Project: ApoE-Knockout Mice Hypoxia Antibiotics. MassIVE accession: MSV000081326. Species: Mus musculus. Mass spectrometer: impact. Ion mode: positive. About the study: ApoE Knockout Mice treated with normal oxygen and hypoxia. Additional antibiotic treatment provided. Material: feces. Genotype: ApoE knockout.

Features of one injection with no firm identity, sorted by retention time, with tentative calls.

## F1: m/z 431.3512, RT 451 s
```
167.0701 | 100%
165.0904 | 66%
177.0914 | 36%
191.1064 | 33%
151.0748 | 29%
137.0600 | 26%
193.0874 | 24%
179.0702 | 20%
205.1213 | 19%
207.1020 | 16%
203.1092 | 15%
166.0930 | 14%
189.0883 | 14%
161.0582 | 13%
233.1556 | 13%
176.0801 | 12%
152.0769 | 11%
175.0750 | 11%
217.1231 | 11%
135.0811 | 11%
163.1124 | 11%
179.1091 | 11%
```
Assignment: Best ion formula, uncertain: C28H47O3+. This scan alone may not settle the call.
Peak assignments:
- 137.0600 = C8H9O2+
- 151.0748 = C9H11O2+
- 161.0582 = C10H9O2+
- 165.0904 = C10H13O2+
- 167.0701 = C9H11O3+
- 175.0750 = C11H11O2+
- 179.0702 = C10H11O3+
- 191.1064 = C12H15O2+
- 205.1213 = C13H17O2+

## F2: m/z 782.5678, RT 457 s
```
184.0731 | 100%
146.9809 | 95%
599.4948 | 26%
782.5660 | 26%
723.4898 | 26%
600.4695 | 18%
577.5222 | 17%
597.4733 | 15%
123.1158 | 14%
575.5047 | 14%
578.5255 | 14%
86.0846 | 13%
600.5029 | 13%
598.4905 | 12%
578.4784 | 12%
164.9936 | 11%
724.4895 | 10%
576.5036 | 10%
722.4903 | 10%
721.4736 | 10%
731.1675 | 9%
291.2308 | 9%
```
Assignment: Likely the lipid PC 36:4 (C44H80NO8P, [M+H]+).
Peak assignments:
- 123.1158 = C9H15+
- 164.9936 = C4H6O5P+
- 184.0731 = C5H15NO4P+
- 291.2308 = C19H31O2+
- 577.5222 = C40H67NO+•
- 598.4905 = C35H69NO4P+
- 600.4695 = C34H67NO5P+
- 723.4898 = C41H72O8P+
- 724.4895 = C40H71NO8P+
- 782.5660 = C44H81NO8P+ (precursor)

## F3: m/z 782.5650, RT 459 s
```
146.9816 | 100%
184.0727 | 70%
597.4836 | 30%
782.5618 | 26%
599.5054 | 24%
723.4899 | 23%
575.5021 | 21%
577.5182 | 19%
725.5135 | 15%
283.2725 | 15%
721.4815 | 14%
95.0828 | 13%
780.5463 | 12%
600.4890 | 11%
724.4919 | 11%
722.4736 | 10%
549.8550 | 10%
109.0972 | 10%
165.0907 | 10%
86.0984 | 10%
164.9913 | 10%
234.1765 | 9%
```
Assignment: Tentatively CCCCCCCCCCCCCCCC(=O)OCC(COP(=O)([O-])OCC[N+](C)(C)C)OCCCCCCCCC=CC=CC(O)CCCCC or a related isomer (C42H82NO8P, [M+Na]+). Likely class: Glycerophospholipids.
Peak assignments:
- 146.9816 = C2H5NaO4P+
- 164.9913 = C2H7NaO5P+
- 165.0907 = C10H13O2+
- 575.5021 = C37H67O4+
- 577.5182 = C37H69O4+
- 723.4899 = C39H73NaO8P+
- 782.5618 = C42H82NNaO8P+ (precursor)
